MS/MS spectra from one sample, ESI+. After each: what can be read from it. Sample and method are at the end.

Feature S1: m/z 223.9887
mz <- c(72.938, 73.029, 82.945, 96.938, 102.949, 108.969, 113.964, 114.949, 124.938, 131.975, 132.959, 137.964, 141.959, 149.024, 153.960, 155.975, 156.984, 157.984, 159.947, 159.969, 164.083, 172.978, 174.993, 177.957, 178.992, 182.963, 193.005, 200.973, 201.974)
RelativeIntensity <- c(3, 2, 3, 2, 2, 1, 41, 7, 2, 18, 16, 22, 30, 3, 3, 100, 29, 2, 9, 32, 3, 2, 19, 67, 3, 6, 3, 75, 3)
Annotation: Reads as inorganic or metal-containing ion. (p = 0.80). Observed at 5.6 min.

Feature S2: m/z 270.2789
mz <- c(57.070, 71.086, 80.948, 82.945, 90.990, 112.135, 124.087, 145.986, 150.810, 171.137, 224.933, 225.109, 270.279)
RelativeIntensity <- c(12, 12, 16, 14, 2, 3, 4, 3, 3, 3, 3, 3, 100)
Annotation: Best ion formula, uncertain: C17H36NO+. Observed at 5.6 min.

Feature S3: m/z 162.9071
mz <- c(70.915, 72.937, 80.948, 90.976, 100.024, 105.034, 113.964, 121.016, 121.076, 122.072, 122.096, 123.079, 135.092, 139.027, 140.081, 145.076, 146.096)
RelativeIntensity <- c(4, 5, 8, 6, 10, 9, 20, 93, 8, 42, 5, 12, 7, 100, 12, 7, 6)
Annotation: No annotation. Observed at 5.7 min.

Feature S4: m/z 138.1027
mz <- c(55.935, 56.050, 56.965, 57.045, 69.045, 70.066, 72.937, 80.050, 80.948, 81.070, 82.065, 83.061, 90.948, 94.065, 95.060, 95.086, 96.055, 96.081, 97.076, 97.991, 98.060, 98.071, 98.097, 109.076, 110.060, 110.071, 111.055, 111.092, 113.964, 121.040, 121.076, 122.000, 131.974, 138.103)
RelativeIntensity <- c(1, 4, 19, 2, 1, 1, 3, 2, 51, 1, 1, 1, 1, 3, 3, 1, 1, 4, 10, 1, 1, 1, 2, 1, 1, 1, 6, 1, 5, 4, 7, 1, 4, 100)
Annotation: Best ion formula, uncertain: C7H12N3+. This scan alone may not settle the call. Observed at 5.6 min.

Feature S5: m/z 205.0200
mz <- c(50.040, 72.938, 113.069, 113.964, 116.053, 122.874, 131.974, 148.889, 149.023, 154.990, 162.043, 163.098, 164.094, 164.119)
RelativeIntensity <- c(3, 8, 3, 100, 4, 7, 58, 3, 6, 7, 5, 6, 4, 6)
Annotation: Reads as inorganic or metal-containing ion. (p = 0.80). Observed at 5.7 min.

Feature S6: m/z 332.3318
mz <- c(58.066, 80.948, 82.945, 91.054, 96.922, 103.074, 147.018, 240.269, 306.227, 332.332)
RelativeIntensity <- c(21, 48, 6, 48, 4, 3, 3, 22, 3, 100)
ann <- c("C3H8N+", NA, NA, "C7H7+", NA, NA, NA, "C16H34N+ (loss of C7H8)", NA, "C23H42N+ (precursor)")
Annotation: Benzyl-dimethyl-tetradecylammonium, CCCCCCCCCCCCCC[N+](C)(C)Cc1ccccc1 or a close isomer (C23H42N, [M]+). Likely class: Benzene and substituted derivatives. (p = 0.98). Observed at 5.5 min.
Structure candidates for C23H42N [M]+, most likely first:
Benzyl-dimethyl-tetradecylammonium, CCCCCCCCCCCCCC[N+](C)(C)Cc1ccccc1: 0.98
something else: 0.02

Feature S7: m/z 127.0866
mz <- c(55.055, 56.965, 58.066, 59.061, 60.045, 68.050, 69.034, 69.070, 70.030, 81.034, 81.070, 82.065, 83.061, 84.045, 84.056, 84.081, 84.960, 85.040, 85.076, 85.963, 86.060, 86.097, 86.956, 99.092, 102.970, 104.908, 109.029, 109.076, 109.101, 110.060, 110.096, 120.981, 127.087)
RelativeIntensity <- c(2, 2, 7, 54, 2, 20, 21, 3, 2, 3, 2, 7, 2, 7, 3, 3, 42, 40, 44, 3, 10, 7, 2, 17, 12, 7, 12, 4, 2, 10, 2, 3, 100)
ann <- c(NA, NA, "C3H8N+ (loss of C3H3NO)", "C2H7N2+ (loss of C4H4O)", NA, "C4H6N+ (loss of C2H5NO)", "C4H5O+ (loss of C2H6N2)", "C5H9+ (loss of CH2N2O)", NA, "C5H5O+ (loss of CH6N2)", NA, "C5H8N+ (loss of CH3NO)", NA, "C4H6NO+ (loss of C2H5N)", NA, "C5H10N+ (loss of HNCO)", NA, "C3H5N2O+ (loss of C3H6)", "C4H9N2+ (loss of C2H2O)", NA, "C4H8NO+ (loss of C2H3N)", NA, NA, "C5H11N2+ (loss of CO)", NA, NA, NA, "C6H9N2+ (loss of H2O)", NA, "C6H8NO+ (loss of NH3)", NA, NA, "C6H11N2O+ (precursor)")
Annotation: Ion C6H11N2O+, likely [M+H]+ of C6H10N2O; structure open. (p = 0.79). Observed at 5.6 min.
Structure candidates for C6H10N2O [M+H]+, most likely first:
2,4-dimethyl-4,5-dihydro-1H-pyrimidin-6-one, CC1=NC(C)CC(=O)N1: 0.41
2,5-dimethyl-4,5-dihydro-1H-pyrimidin-6-one, CC1=NCC(C)C(=O)N1: 0.12
2-methyl-1,4,5,6-tetrahydro-1,3-diazepin-7-one, CC1=NCCCC(=O)N1: 0.04
something else: 0.43

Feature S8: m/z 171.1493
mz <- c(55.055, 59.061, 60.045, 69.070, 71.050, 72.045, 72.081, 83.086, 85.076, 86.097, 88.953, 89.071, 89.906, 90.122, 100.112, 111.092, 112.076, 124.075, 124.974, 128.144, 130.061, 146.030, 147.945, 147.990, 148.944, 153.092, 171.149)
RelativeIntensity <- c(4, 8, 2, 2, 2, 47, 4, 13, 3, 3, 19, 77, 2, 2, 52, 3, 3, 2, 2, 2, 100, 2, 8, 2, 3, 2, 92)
ann <- c("C4H7+", "C2H7N2+", NA, NA, NA, "C3H6NO+ (loss of C6H13N)", NA, "C6H11+ (loss of C3H8N2O)", NA, NA, NA, "C3H9N2O+ (loss of C6H10)", NA, NA, "C6H14N+ (loss of C3H5NO)", NA, NA, NA, NA, NA, NA, NA, NA, NA, NA, NA, "C9H19N2O+ (precursor)")
Annotation: Ion C9H19N2O+, likely [M+H]+ of C9H18N2O; structure open. (p = 0.90). Observed at 5.6 min.
Structure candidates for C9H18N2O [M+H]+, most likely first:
3-amino-N-cyclohexylpropanamide, NCCC(=O)NC1CCCCC1: 0.21
3-amino-N-(1-methylcyclopentyl)propanamide, CC1(NC(=O)CCN)CCCC1: 0.05
2-amino-N-cyclohexylpropanamide, CC(N)C(=O)NC1CCCCC1: 0.03
3-Cyclohexyl-1,1-dimethylurea, CN(C)C(=O)NC1CCCCC1: 0.03
something else: 0.68

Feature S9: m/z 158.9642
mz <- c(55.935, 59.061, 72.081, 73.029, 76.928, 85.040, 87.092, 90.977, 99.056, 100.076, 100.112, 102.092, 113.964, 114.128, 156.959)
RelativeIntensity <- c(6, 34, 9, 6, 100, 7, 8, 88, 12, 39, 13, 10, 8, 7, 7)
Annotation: Unknown. Observed at 5.7 min.

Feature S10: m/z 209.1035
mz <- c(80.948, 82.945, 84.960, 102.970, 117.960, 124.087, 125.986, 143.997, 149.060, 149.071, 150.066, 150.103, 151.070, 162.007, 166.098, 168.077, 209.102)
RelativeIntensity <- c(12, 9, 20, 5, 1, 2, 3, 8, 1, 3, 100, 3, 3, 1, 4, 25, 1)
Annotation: Tentative formulas, best first: C9H13N4O2+ 0.37. Observed at 5.6 min.

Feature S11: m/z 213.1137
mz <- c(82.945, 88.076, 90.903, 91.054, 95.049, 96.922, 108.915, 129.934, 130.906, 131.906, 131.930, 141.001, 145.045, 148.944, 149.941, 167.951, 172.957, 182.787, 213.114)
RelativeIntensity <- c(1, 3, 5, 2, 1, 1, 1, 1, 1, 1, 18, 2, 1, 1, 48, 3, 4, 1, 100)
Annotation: Reads as inorganic or metal-containing ion. (p = 0.80). Observed at 5.6 min.

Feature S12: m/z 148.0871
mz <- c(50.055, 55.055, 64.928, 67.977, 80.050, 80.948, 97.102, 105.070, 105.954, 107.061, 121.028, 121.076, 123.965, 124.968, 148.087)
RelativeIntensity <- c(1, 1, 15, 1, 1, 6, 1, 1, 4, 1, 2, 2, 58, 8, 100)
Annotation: Best ion formula, uncertain: C8H10N3+. Observed at 5.5 min.

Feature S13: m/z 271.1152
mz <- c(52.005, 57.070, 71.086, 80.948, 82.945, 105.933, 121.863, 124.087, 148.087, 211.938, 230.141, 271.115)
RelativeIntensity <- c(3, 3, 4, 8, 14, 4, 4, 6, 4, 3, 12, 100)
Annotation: Reads as inorganic or metal-containing ion. This scan alone may not settle the call. (p = 0.78). Observed at 5.5 min.

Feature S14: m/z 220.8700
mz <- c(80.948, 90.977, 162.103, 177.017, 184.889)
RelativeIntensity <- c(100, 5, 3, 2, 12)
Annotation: Reads as inorganic or metal-containing ion. This scan alone may not settle the call. (p = 0.75). Observed at 5.6 min.

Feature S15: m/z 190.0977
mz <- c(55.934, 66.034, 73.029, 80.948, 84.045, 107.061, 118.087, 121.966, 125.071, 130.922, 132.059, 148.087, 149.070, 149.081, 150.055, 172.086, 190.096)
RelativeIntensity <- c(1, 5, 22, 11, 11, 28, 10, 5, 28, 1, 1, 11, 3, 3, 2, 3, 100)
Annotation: Losses from the precursor: C2H2O to 148.087. By mass alone: 107.061 C6H7N2+, 84.045 C4H6NO+, 66.034 C4H4N+. Often a marker: 84.045 (glutamate or glutamine fragment); isomers are possible. Observed at 5.6 min.

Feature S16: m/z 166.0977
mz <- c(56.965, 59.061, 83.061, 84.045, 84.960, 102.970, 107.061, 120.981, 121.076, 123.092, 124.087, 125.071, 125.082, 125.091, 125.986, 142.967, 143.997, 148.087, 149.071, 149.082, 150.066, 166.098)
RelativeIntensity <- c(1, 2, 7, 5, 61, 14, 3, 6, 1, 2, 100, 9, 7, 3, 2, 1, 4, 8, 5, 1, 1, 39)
ann <- c(NA, NA, "C4H7N2+ (loss of C4H5NO)", "C4H6NO+ (loss of C4H6N2)", NA, NA, NA, NA, NA, NA, "C6H10N3+ (loss of C2H2O)", "C6H9N2O+ (loss of C2H3N)", NA, NA, NA, NA, NA, "C8H10N3+ (loss of H2O)", "C8H9N2O+ (loss of NH3)", NA, NA, "C8H12N3O+ (precursor)")
Annotation: Best ion formula, uncertain: C8H12N3O+. (p = 0.68). Observed at 5.7 min.
Structure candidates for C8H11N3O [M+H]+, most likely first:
N-(4,6-dimethylpyrimidin-2-yl)acetamide, CC(=O)Nc1nc(C)cc(C)n1: 0.04
1-(4,6-dimethyl-1,3,5-triazin-2-yl)propan-2-one, CC(=O)Cc1nc(C)nc(C)n1: 0.03
N-(2,6-dimethylpyrimidin-4-yl)acetamide, CC(=O)Nc1cc(C)nc(C)n1 (in silico): 0.03
something else: 0.90

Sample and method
Source given for the study: environmental samples
Instrument: Q Exactive
Preparation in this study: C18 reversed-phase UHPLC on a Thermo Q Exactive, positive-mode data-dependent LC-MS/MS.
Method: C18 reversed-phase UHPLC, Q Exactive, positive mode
Study: EMP 500 Metabolomics
